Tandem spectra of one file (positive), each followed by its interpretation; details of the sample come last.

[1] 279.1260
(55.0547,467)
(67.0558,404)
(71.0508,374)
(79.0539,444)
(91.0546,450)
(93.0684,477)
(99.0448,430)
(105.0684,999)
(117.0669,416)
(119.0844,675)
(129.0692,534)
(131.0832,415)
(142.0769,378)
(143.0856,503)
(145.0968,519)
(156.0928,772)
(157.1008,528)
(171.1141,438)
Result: Low-mass fragments fit 157.1008 C12H13+, 143.0856 C11H11+, 55.0547 C4H7+. No confident formula. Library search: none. RT 6.7 min.

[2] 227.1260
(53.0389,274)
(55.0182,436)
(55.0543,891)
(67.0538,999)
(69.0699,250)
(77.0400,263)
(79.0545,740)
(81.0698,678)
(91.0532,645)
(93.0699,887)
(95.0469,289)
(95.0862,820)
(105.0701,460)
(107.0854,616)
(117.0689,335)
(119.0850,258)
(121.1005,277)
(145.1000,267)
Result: Neutral losses: C6H10O4 to 81.0698. Ion C12H19O4+, likely [M+H]+ of C12H18O4; structure open. (p = 0.73). RT 6.9 min.

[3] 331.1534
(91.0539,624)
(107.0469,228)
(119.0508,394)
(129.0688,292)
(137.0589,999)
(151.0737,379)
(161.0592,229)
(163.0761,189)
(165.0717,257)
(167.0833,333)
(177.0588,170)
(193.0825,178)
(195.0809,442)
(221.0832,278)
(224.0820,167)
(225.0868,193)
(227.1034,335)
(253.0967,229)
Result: Ion C19H23O5+, likely [M+H]+ of C19H22O5; structure open. (p = 0.78). RT 6.5 min.

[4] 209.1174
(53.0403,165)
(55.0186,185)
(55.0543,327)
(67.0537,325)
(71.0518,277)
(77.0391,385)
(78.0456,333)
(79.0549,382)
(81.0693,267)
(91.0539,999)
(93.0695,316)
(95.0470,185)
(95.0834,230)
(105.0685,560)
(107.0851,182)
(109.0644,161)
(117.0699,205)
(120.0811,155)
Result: Low-mass fragments fit 91.0539 C7H7+, 79.0549 C6H7+, 77.0391 C6H5+. Tentative formulas, best first: C12H17O3+ (75% of fragment height). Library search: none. RT 6.6 min.

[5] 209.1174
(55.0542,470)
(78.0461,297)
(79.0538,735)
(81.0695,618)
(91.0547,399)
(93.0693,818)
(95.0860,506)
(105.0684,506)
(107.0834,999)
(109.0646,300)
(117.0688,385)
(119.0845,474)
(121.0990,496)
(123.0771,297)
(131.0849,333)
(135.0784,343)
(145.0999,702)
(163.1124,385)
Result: Neutral losses: CH2O2 to 163.1124. Composition C12H17O3+; not identified further. A better scan would help confirm this. (p = 0.91). RT 7.0 min.

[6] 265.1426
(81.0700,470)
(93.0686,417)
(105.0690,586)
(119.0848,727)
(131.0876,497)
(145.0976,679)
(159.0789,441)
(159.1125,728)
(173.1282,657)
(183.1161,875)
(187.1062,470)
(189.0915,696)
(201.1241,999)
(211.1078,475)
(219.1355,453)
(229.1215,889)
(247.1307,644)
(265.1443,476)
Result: Neutral losses: H2O to 247.1307, 2 H2O to 229.1215, C6H10O4 to 119.0848. Ion C15H21O4+, likely [M+H]+ of C15H20O4; structure open. (p = 0.93). RT 6.9 min.

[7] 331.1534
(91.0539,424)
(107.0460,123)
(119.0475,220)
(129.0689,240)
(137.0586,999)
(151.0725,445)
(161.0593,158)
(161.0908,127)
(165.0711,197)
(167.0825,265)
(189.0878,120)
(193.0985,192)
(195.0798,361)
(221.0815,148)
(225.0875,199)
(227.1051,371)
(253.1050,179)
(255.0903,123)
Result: Neutral losses: C6H6 to 253.1050. Ion C19H23O5+, likely [M+H]+ of C19H22O5; structure open. (p = 0.85). RT 6.7 min.

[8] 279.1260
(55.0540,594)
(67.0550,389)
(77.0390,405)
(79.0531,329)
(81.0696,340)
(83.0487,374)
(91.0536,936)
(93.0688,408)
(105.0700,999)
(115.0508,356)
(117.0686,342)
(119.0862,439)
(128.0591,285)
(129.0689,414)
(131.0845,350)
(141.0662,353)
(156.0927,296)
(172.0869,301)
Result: Low-mass fragments fit 105.0700 C8H9+, 77.0390 C6H5+, 55.0540 C4H7+. No confident formula. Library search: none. RT 6.7 min.

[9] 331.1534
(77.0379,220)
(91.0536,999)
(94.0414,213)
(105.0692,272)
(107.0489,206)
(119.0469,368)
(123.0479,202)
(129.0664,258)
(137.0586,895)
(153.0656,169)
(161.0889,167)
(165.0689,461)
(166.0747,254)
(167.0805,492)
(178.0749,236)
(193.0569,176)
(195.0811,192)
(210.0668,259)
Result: Ion C19H23O5+, likely [M+H]+ of C19H22O5; structure open. RT 6.9 min.

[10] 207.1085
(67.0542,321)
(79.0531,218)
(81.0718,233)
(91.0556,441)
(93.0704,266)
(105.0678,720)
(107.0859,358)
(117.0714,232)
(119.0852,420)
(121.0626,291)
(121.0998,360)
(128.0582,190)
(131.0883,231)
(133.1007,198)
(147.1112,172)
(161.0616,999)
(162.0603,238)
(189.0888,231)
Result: Low-mass fragments fit 67.0542 C5H7+. No confident formula. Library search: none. RT 6.6 min.

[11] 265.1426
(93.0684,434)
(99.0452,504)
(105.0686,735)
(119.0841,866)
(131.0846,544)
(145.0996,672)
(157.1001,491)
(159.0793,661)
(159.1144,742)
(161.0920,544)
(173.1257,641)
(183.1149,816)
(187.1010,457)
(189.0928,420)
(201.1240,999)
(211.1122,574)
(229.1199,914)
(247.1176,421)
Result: Neutral losses: 3 H2O to 211.1122, C6H10O4 to 119.0841. Ion C15H21O4+, likely [M+H]+ of C15H20O4; structure open. (p = 0.78). RT 6.9 min.
Possible structures for C15H20O4 [M+H]+ (probability): 0.10 C=C1C(=O)OCC1CC=C(C)CC1CC(C)C(=O)O1; 0.07 Amaralin, C=C1C(=O)OC2CC(C)C3C4OC4C(O)C3(C)CC12; 0.83 not listed

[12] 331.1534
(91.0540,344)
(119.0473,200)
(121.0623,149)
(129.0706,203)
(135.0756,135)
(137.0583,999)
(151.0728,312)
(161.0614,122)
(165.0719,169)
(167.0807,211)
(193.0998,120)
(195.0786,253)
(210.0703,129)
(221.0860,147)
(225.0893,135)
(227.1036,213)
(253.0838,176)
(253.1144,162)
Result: Ion C19H23O5+, likely [M+H]+ of C19H22O5; structure open. (p = 0.81). RT 6.8 min.
Possible structures for C19H24O6 [M+H-H2O]+ (probability): 0.15 CC(=O)OC1CCC(C)C2(C)C(OC(C)=O)c3c(C)coc3C(=O)C12; 0.85 not listed

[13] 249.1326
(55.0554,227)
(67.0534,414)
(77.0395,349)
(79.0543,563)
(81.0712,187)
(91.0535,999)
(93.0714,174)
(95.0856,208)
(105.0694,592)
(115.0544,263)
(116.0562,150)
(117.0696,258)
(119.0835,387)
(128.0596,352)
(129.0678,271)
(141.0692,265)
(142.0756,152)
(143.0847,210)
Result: Low-mass fragments fit 115.0544 C9H7+, 105.0694 C8H9+, 79.0543 C6H7+. Tentative formulas, best first: C12H17N4O2+ (87% of fragment height). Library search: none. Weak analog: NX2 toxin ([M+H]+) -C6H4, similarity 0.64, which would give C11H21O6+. RT 6.5 min.

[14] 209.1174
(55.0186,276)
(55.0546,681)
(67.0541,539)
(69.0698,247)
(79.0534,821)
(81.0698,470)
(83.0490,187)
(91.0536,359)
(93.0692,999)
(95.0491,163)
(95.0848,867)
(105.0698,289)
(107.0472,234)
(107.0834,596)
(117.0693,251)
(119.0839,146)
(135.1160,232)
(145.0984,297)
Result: Neutral losses: C2H2O3 to 135.1160. Composition C12H17O3+; not identified further. A better scan would help confirm this. (p = 0.96). RT 6.8 min.

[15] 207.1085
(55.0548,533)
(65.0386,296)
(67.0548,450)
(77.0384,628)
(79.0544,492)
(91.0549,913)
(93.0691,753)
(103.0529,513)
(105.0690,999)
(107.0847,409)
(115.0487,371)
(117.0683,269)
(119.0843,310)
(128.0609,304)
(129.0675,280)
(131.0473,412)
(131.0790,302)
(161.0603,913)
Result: Low-mass fragments fit 115.0487 C4H7N2O2+, 79.0544 C6H7+, 65.0386 C5H5+. No confident formula. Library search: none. RT 6.6 min.

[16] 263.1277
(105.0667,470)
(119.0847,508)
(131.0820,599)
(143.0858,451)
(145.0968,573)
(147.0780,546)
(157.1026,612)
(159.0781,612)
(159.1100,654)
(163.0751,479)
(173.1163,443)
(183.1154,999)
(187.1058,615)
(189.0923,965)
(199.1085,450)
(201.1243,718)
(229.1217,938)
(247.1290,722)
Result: Ion C15H19O4+, likely [M+H]+ of C15H18O4; structure open. RT 7.0 min.

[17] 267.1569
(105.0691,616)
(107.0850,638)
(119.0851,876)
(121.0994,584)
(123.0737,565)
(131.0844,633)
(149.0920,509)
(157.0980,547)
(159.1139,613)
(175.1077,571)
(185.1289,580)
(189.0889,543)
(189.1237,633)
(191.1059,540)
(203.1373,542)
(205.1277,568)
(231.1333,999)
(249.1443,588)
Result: Ion C15H23O4+, likely [M+H]+ of C15H22O4; structure open. RT 7.0 min.

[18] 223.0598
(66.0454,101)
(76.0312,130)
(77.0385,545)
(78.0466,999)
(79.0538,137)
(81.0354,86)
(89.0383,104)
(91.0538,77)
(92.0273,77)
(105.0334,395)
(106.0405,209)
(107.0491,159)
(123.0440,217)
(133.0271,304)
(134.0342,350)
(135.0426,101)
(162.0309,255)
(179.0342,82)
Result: Likely Isofraxidin, COc1cc2ccc(=O)oc2c(OC)c1O or a close isomer (C11H10O5, [M+H]+). (p = 0.84). RT 6.9 min.
Possible structures for C11H10O5 [M+H]+ (probability): 0.09 Isofraxidin, COc1cc2ccc(=O)oc2c(OC)c1O; 0.09 Fraxidin, COc1cc2ccc(=O)oc2c(O)c1OC; 0.82 not listed

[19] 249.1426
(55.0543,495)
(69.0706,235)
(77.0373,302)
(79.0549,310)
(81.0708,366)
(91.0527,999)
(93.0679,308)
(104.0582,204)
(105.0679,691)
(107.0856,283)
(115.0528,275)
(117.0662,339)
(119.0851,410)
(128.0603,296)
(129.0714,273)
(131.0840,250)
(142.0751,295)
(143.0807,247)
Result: Low-mass fragments fit 119.0851 C9H11+, 81.0708 C6H9+, 55.0543 C4H7+. Tentative formulas, best first: C10H21N2O5+ (87% of fragment height). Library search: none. RT 7.0 min.

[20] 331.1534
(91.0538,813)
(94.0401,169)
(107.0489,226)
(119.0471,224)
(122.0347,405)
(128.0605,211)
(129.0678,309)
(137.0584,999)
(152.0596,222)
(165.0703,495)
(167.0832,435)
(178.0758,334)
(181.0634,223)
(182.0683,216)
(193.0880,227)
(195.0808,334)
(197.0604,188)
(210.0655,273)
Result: Ion C19H23O5+, likely [M+H]+ of C19H22O5; structure open. (p = 0.79). RT 6.7 min.

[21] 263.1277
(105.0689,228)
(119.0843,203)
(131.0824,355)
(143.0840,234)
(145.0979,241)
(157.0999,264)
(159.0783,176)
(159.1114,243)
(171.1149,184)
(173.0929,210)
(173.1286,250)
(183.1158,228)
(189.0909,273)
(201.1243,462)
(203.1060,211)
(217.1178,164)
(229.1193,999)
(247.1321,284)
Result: Neutral losses: C2H4O2 to 203.1060. Composition C15H19O4+; not identified further. Some main peaks are unassigned, so the spectrum may be mixed. RT 6.7 min.

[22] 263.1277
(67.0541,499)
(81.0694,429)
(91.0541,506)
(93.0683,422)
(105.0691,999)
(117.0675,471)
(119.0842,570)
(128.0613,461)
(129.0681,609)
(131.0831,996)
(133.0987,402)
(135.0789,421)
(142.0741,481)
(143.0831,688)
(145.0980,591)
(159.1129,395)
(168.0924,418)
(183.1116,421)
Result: Ion C15H19O4+, likely [M+H]+ of C15H18O4; structure open. Some main peaks are unassigned, so the spectrum may be mixed. RT 6.7 min.

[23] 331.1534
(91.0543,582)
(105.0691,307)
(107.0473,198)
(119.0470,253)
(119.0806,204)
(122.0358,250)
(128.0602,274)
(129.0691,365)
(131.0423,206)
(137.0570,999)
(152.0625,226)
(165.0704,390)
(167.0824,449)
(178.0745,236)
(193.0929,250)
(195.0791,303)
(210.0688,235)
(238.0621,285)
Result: Ion C19H23O5+, likely [M+H]+ of C19H22O5; structure open. RT 6.8 min.

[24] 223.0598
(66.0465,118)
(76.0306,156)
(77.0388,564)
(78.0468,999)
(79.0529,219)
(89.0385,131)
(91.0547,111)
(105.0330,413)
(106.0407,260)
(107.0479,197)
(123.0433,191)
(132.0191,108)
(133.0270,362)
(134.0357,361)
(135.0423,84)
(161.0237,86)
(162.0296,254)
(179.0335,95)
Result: Likely Isofraxidin, COc1cc2ccc(=O)oc2c(OC)c1O or a close isomer (C11H10O5, [M+H]+). (p = 0.84). RT 6.6 min.
Possible structures for C11H10O5 [M+H]+ (probability): 0.09 Isofraxidin, COc1cc2ccc(=O)oc2c(OC)c1O; 0.09 Fraxidin, COc1cc2ccc(=O)oc2c(O)c1OC; 0.82 not listed

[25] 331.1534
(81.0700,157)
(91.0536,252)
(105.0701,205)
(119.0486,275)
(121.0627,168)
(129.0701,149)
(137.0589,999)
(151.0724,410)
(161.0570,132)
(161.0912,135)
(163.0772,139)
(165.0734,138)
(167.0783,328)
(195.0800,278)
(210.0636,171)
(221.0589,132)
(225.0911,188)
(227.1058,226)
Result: Ion C19H23O5+, likely [M+H]+ of C19H22O5; structure open. (p = 0.79). RT 6.9 min.

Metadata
Species: Sarcandra hainanensis
MS platform: 6520B Q-TOF LC/MS
Preparation in this study: Plant extract analysed by UPLC-MS/MS on an Agilent 6520B Q-TOF in positive mode, with separate acquisitions for precursor ranges 200-400, 400-600 and 600-1000.
Material: plant extract
Project: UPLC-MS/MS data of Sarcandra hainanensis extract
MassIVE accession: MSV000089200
